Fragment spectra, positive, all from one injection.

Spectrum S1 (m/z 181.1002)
146.0633[100] "C6H12NOS+ (H2O + NH3 lost)"; 164.0739[82] "C6H14NO2S+ (NH3 lost)"; 181.1005[22] "C6H17N2O2S+ (precursor)"; 145.0793[21] "C6H13N2S+ (2 H2O lost)"; 96.9953[10]; 120.0476[10] "C4H10NOS+ (C2H7NO lost)"; 138.0582[6] "C4H12NO2S+ (C2H5N lost)"; 163.0898[6] "C6H15N2OS+ (H2O lost)"
Result: Likely formula C6H16N2O2S ([M+H]+, ion C6H17N2O2S+). Estimated probability 0.77. RT 0.6 min.

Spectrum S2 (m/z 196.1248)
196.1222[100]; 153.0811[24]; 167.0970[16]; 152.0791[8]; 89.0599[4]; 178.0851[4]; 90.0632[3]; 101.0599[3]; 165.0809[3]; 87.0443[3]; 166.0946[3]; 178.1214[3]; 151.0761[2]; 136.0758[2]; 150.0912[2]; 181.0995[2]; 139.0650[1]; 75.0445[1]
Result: Formula: undetermined. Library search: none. RT 1.2 min.

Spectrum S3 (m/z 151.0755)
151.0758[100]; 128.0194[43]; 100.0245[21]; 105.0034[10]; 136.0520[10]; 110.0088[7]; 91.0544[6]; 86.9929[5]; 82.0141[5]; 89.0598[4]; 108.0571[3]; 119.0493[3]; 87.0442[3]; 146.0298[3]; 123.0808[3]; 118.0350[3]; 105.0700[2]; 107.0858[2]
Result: Ion formula probably C9H11O2+. May be an in-source fragment. RT 1.2 min.

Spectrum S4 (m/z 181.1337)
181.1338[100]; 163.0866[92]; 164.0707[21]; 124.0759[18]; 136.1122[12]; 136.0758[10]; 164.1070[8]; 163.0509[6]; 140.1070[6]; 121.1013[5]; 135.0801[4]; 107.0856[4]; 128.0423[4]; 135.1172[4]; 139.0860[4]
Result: Ion formula probably C10H17N2O+. RT 0.8 min.

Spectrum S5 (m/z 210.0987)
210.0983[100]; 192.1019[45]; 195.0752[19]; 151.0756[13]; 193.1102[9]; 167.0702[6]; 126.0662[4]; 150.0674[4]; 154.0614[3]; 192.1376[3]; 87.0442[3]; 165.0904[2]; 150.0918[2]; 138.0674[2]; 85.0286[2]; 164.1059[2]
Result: Ion formula C8H12N5O2+; adduct and structure open. A better scan would help confirm this. RT 1.5 min.

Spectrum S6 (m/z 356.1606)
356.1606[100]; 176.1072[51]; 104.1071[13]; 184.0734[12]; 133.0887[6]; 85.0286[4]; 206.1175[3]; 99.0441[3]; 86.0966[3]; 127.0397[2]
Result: Formula candidates: C19H22N3O4+ (score 0.88, explains 92%). If right, neutral C19H21N3O4, [M+H]+. If C19H22N3O4+: assigned ions: 206.1175 C12H16NO2+, 176.1072 C11H14NO+, 127.0397 C6H7O3+, 104.1071 C5H14NO+, 99.0441 C5H7O2+, 86.0966 C5H12N+, 85.0286 C4H5O2+. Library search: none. RT 0.9 min.

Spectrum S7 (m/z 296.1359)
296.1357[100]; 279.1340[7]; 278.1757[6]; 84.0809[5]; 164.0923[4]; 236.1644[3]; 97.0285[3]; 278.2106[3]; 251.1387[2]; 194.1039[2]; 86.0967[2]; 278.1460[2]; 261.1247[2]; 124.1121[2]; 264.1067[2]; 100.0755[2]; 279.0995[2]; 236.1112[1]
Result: Fragments with one fitting formula: 164.0923 C6H14NO4+, 124.1121 C8H14N+, 100.0755 C5H10NO+, 97.0285 C5H5O2+, 86.0967 C5H12N+, 84.0809 C5H10N+. Often a marker: 86.0967 (leucine or isoleucine immonium), 84.0809 (lysine or pipecolate immonium); isomers are possible. Formula: undetermined. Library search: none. RT 0.7 min.

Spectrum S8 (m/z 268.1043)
136.0619[100] "C5H6N5+ protonated adenine"; 268.1031[15] "C10H14N5O4+ (precursor)"
Result: [M+H]+ of C10H13N5O4, probably Adenosine, Nc1ncnc2c1ncn2C1OC(CO)C(O)C1O. Estimated probability 0.81. RT 0.9 min.
Possible structures for C10H13N5O4 [M+H]+ (probability): Adenosine, Nc1ncnc2c1ncn2C1OC(CO)C(O)C1O 0.81; none of these 0.19

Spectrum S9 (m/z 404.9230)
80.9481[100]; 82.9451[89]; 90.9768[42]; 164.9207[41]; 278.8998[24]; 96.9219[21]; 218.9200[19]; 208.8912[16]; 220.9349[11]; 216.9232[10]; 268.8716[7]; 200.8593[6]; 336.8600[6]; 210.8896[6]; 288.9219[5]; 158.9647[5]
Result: Reads as inorganic or metal-containing ion. Estimated probability 0.80. RT 0.6 min.

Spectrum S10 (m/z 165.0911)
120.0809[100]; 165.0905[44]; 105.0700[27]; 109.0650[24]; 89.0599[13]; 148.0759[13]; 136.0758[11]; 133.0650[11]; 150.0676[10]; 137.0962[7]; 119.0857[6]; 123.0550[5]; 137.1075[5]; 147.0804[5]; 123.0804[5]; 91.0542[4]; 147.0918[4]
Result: Neutral losses: CH4O to 133.0650, C2H4O2 to 105.0700. Fragments with one fitting formula: 137.0962 C9H13O+, 136.0758 C8H10NO+, 123.0550 C6H7N2O+, 120.0809 C8H10N+, 119.0857 C9H11+, 109.0650 C7H9O+, 105.0700 C8H9+. Often a marker: 120.0809 (phenylalanine immonium); isomers are possible. Formula: undetermined. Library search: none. RT 1.1 min.

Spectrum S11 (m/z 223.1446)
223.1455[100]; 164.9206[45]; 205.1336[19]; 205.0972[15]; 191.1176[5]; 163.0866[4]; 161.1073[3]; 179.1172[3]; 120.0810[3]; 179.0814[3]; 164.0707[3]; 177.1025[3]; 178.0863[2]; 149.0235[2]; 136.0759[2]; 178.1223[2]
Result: Ion formula probably C12H19N2O2+. Another ion of the same compound would help confirm this. RT 0.7 min.

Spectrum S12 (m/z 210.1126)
210.1133[100] "C11H16NO3+ (precursor)"; 192.1016[49] "C11H14NO2+ (H2O lost)"; 151.0754[22] "C9H11O2+ (C2H5NO lost)"; 195.0753[18]; 85.0286[12] "C4H5O2+"; 87.0442[11] "C4H7O2+"; 99.0441[9] "C5H7O2+"; 164.1066[9] "C10H14NO+ (CH2O2 lost)"; 150.0914[9] "C9H12NO+ (C2H4O2 lost)"; 192.1374[8]; 193.1103[7] "C11H15NO2+•"; 151.0870[5]; 143.0712[5] "C7H11O3+ (C4H5N lost)"; 126.0667[4]; 174.0915[4] "C11H12NO+ (2 H2O lost)"; 81.0337[4] "C5H5O+"; 101.0599[4] "C5H9O2+"; 192.0653[3]
Result: Likely formula C11H15NO3 ([M+H]+, ion C11H16NO3+). Estimated probability 0.87. RT 1.4 min.

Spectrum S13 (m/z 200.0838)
200.0838[100] "C10H15ClNO+ (precursor)"; 183.0571[29] "C10H12ClO+ (NH3 lost)"; 91.0543[11] "C7H7+"; 129.0700[11]; 182.1172[8]; 164.1071[7] "C10H14NO+ (HCl lost)"; 147.0806[7]; 140.0707[6]; 165.0464[6] "C10H10Cl+ (H2O + NH3 lost)"; 119.0856[6] "C9H11+ (CH4ClNO lost)"; 105.0700[5] "C8H9+ (C2H6ClNO lost)"; 128.9509[5]; 126.0550[3]; 182.0825[3]; 158.0818[3]; 76.9791[3] "C2H2ClO+"; 79.0544[3] "C6H7+"; 112.0758[2]
Result: Ion formula probably C10H15ClNO+. Estimated probability 0.65. RT 1.6 min.

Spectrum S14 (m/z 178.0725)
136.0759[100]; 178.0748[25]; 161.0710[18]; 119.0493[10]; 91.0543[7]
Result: Fragments with one fitting formula: 136.0759 C8H10NO+. Often a marker: 136.0759 (tyrosine immonium); isomers are possible. Formula: undetermined. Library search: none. RT 1.2 min.

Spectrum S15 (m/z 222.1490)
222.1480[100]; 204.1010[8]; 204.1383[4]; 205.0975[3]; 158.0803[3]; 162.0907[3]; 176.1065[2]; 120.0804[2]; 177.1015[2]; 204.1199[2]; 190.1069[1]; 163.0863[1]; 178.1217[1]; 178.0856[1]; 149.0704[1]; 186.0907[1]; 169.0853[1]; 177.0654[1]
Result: Ion formula probably C13H20NO2+. RT 1.1 min.

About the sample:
Source given for the study: Ocean Environmental Samples
MS platform: Q Exactive
Sample metadata: method: Q Exactive
Title: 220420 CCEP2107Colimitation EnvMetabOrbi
